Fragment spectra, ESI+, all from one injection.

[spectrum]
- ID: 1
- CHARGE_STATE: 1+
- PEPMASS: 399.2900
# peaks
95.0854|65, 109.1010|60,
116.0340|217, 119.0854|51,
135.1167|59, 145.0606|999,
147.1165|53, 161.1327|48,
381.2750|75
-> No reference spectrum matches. No confident formula. Low-mass fragments fit 147.1165 C11H15+, 145.0606 C5H9N2O3+, 135.1167 C10H15+, 119.0854 C9H11+, 116.0340 C4H6NO3+, 109.1010 C8H13+, 95.0854 C7H11+. Retention 364 s.

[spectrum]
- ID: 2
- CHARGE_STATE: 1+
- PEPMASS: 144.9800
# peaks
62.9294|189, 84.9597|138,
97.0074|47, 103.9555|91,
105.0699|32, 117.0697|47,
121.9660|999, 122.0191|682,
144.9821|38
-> Likely inorganic or metal-containing ion. Retention 358 s.

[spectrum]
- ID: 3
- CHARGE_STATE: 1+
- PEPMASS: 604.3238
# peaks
214.0474|999 (C10H9NNaO3+), 413.2654|218 (C24H38NaO4+),
604.3230|188 (C34H47NNaO7+ precursor)
-> Tentative composition C34H47NNaO7+. Retention 354 s.
Structure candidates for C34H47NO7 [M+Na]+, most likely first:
23% CC(CCC(=O)O)C1CCC2C3C(O)CC4CC(OC(=O)CC5C(=O)Nc6ccccc65)CCC4(C)C3CC(O)C12C (in silico)
77% none of these

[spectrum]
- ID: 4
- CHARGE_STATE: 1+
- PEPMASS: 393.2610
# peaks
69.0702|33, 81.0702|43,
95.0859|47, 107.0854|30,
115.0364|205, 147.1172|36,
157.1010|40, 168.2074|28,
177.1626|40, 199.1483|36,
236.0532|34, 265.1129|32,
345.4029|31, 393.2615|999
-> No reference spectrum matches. Candidate ion formulas, none certain: C21H38NaO5+ 0.10. Low-mass fragments fit 157.1010 C12H13+, 147.1172 C11H15+, 107.0854 C8H11+, 95.0859 C7H11+, 81.0702 C6H9+, 69.0702 C5H9+. Retention 351 s.

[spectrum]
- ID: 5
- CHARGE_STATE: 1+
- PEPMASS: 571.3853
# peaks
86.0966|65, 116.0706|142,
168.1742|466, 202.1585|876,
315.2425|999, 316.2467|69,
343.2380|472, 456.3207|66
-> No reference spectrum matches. Candidate ion formulas, none certain: C32H51N4O5+ 0.18. Low-mass fragments fit 168.1742 C11H22N+, 116.0706 C5H10NO2+, 86.0966 C5H12N+. Retention 365 s.

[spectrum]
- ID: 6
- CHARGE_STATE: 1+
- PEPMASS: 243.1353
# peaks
52.0629|39, 81.0702|69 (C6H9+),
95.0858|97 (C7H11+), 131.0859|98 (C10H11+),
145.1013|93 (C11H13+ (loss of C3H7NaO2)), 147.1173|77 (C11H15+ (loss of C3H5NaO2)),
150.9775|50, 157.1018|63 (C12H13+ (loss of C2H7NaO2)),
159.1174|81 (C12H15+ (loss of C2H5NaO2)), 161.1332|68 (C12H17+ (loss of C2H3NaO2)),
173.1335|115, 187.1488|73,
197.1327|205, 243.1357|999 (C14H20NaO2+ precursor)
-> Ion formula C14H20NaO2+; adduct and structure open. This ion alone may not settle the call. Retention 368 s.

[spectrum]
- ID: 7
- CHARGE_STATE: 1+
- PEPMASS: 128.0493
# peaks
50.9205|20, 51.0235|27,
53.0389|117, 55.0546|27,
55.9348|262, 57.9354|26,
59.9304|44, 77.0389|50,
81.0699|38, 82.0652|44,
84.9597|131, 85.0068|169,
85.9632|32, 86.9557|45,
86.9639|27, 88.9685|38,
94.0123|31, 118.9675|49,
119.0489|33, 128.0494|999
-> Tentative composition C9H6N+. This ion alone may not settle the call. Retention 356 s.

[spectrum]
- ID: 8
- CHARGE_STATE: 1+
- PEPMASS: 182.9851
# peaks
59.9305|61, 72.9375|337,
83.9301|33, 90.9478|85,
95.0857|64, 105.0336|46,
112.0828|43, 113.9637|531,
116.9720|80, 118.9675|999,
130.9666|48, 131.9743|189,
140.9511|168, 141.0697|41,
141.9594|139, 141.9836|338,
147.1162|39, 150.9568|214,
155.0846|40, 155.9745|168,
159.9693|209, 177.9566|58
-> Likely inorganic or metal-containing ion. Retention 352 s.

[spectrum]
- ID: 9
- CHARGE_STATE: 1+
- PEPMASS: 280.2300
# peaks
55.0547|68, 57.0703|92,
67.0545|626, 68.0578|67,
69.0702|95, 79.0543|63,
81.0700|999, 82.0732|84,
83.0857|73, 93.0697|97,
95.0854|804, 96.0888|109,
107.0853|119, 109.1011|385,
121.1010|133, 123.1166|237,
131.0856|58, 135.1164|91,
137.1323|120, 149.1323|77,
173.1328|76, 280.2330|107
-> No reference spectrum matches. No confident formula. Low-mass fragments fit 79.0543 C6H7+, 69.0702 C5H9+, 67.0545 C5H7+, 57.0703 C4H9+, 55.0547 C4H7+. Retention 363 s.

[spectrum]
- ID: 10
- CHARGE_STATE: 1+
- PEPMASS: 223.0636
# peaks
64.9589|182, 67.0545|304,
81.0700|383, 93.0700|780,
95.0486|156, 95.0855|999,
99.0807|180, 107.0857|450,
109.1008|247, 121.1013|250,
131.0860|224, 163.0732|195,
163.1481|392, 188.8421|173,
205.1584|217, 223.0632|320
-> Likely inorganic or metal-containing ion. This scan alone may not settle the call. Retention 354 s.

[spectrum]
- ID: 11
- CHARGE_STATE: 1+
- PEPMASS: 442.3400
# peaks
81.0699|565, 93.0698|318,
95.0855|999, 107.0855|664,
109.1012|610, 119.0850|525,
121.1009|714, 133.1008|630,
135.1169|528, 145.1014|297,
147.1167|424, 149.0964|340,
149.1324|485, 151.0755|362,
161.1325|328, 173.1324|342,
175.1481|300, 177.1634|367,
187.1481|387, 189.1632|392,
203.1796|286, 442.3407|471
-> Tentative composition C29H45O3+. What was isolated is the M+1 isotope of that ion. Retention 370 s.

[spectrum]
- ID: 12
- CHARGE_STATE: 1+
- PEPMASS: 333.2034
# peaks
69.0702|21 (C5H9+), 71.0859|18 (C5H11+),
81.0700|46 (C6H9+), 93.0703|23 (C7H9+),
95.0610|19, 95.0855|27 (C7H11+),
121.1009|22 (C9H13+), 180.8468|19,
279.2318|25, 288.2682|85,
333.2043|999 (C18H30NaO4+ precursor)
-> Tentative composition C18H30NaO4+. This scan alone may not settle the call. Retention 352 s.

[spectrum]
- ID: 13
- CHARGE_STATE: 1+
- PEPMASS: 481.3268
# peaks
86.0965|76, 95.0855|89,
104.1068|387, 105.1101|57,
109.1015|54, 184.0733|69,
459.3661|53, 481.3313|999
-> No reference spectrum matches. Candidate ion formulas, none certain: C26H45N2O6+ 0.46. Low-mass fragments fit 109.1015 C8H13+, 104.1068 C5H14NO+, 95.0855 C7H11+, 86.0965 C5H12N+. Often a marker: 104.1068 (choline); isomers are possible. Retention 359 s.

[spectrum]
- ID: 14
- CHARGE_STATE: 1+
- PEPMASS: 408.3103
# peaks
75.0265|58, 81.0700|68 (C6H9+),
95.0855|97 (C7H11+), 107.0855|90 (C8H11+),
109.1011|62 (C8H13+), 119.0855|62 (C9H11+),
121.1010|85 (C9H13+), 133.1010|76 (C10H13+),
135.1166|91 (C10H15+), 147.1166|80 (C11H15+),
159.1169|88 (C12H15+), 161.1323|79 (C12H17+),
187.1480|72 (C14H19+), 213.1637|99 (C16H21+),
243.2104|250 (C18H27+), 319.2416|96 (C24H31+ (loss of H11NO4)),
337.2522|472 (C24H33O+ (loss of H9NO3)), 338.2563|64,
355.2629|999 (C24H35O2+ (loss of 2 H2O + NH3)), 356.2663|120,
373.2733|324 (C24H37O3+ (loss of H2O + NH3)), 408.3131|60 (C24H42NO4+ precursor)
-> Tentatively 7alpha-hydroxy-3-oxo-5beta-cholan-24-oate, CC(CCC(=O)O)C1CCC2C3C(O)CC4CC(=O)CCC4(C)C3CCC12C or a related isomer (C24H38O4, [M+NH4]+). Class: Steroids and steroid derivatives. Retention 347 s.
Structure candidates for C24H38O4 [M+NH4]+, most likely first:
30% Apocholic acid, CC(CCC(=O)O)C1CCC2=C3CCC4CC(O)CCC4(C)C3CC(O)C21C
12% 7alpha-hydroxy-3-oxo-5beta-cholan-24-oate, CC(CCC(=O)O)C1CCC2C3C(O)CC4CC(=O)CCC4(C)C3CCC12C
58% none of these

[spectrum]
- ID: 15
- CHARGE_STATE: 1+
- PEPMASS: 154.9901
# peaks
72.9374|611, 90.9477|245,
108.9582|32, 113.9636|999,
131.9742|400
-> Likely inorganic or metal-containing ion. Retention 352 s.

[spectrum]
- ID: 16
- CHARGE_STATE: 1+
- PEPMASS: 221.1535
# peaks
81.0700|72 (C6H9+), 91.0546|100 (C7H7+),
93.0700|117 (C7H9+), 95.0859|248 (C7H11+),
105.0702|207 (C8H9+), 107.0857|196 (C8H11+),
109.1012|387 (C8H13+), 113.9642|79,
119.0850|353 (C9H11+), 121.1018|72 (C9H13+),
133.1020|116 (C10H13+ (loss of C4H8O2)), 138.9586|369,
147.0442|95, 147.1175|201 (C11H15+ (loss of C3H6O2)),
156.9695|999, 161.1322|533 (C12H17+ (loss of C2H4O2)),
165.0910|91 (C10H13O2+ (loss of C4H8)), 175.1484|112 (C13H19+ (loss of CH2O2)),
185.1331|73 (C14H17+ (loss of 2 H2O)), 193.1591|111 (C13H21O+ (loss of CO)),
203.1441|236, 221.1533|554 (C14H21O2+ precursor)
-> Likely formula C14H20O2 ([M+H]+, ion C14H21O2+). Retention 356 s.

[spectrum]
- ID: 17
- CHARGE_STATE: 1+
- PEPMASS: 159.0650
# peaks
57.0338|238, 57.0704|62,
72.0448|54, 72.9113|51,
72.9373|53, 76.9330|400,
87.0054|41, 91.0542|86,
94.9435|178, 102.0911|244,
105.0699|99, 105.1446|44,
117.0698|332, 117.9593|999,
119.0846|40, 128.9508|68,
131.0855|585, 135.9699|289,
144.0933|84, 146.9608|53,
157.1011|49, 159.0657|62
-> Likely inorganic or metal-containing ion. This scan alone may not settle the call. Retention 363 s.

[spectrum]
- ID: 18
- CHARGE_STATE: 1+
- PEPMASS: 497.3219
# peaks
67.0544|47 (C5H7+), 81.0702|48 (C6H9+),
93.0696|66 (C7H9+), 95.0855|155 (C7H11+),
97.1017|33 (C7H13+), 107.0853|123 (C8H11+),
109.1011|156 (C8H13+), 119.0856|110 (C9H11+),
121.1009|58 (C9H13+), 133.1009|59 (C10H13+),
135.1161|58 (C10H15+), 147.1164|55 (C11H15+),
149.1323|122 (C11H17+), 157.1001|37,
159.1171|36 (C12H15+), 161.0957|34 (C11H13O+),
175.1477|60 (C13H19+), 189.1641|56 (C14H21+),
203.1793|71 (C15H23+), 215.1790|36 (C16H23+),
282.2896|33, 497.3228|999 (C29H46NaO5+ precursor)
-> Tentative composition C29H46NaO5+. This ion alone may not settle the call. Retention 345 s.

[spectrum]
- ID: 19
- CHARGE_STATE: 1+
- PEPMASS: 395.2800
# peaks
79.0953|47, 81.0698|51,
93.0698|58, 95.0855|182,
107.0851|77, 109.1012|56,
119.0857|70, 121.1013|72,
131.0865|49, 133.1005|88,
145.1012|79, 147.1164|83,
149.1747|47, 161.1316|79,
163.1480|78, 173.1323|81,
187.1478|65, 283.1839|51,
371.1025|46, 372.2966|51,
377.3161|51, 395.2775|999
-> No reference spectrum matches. Candidate ion formulas, none certain: C23H39O5+ 0.13. Low-mass fragments fit 173.1323 C13H17+, 163.1480 C12H19+, 147.1164 C11H15+, 145.1012 C11H13+, 133.1005 C10H13+, 121.1013 C9H13+, 119.0857 C9H11+, 109.1012 C8H13+, 107.0851 C8H11+, 95.0855 C7H11+, 93.0698 C7H9+, 81.0698 C6H9+. Retention 367 s.

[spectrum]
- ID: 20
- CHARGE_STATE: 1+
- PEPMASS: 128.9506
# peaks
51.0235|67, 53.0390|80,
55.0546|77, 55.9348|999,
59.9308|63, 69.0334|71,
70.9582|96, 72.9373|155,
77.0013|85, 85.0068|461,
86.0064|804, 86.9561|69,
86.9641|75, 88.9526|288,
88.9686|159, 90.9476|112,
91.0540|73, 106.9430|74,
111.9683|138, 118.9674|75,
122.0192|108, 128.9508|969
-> Likely inorganic or metal-containing ion. Retention 354 s.

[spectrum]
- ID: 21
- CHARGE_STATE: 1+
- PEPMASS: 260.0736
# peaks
81.0700|32, 91.0543|39,
105.0698|75 (C8H9+), 161.1330|40,
225.1331|67, 228.0471|32,
241.1953|77, 245.0505|999 (C13H11NO2S+•),
246.0555|31, 260.0738|642 (C14H14NO2S+ precursor)
-> Tentative composition C14H14NO2S+. Retention 343 s.

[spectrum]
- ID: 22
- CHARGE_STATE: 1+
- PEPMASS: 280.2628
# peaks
55.0548|67 (C4H7+), 67.0546|739 (C5H7+),
69.0702|204 (C5H9+), 79.0544|153 (C6H7+),
81.0700|999 (C6H9+), 82.0733|176,
83.0855|183 (C6H11+), 85.1013|193 (C6H13+),
93.0698|210 (C7H9+), 95.0855|787 (C7H11+),
96.0888|175, 107.0855|207 (C8H11+),
109.1010|377 (C8H13+), 119.0861|68 (C9H11+),
121.1012|220 (C9H13+), 123.1168|259 (C9H15+),
133.1014|146 (C10H13+), 135.1170|78 (C10H15+),
137.1325|143 (C10H17+), 149.1326|70 (C11H17+),
159.1168|65, 280.2633|657 (C18H34NO+ precursor)
-> A weak lead: SPB 18:2;O2, C18H35NO2, [M+H-H2O]+. Retention 342 s.

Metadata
Source: Mus musculus
Mass spectrometer: Q Exactive
Preparation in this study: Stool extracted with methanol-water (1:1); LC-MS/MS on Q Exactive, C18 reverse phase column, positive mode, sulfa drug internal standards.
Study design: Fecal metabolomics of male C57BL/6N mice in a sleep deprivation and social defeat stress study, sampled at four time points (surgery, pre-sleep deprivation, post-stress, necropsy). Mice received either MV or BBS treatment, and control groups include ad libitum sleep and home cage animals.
Sample metadata: treatment: MV; extract: methanol-water (1:1); sleep: ad libitum; strain: C57BL/6N; time: post stress; method: C18 reverse phase, positive mode, Q Exactive; latitude and longitude as deposited: 42.06 N, 87.67 W; material: stool
Title: ONR Primary - Stool
Accession: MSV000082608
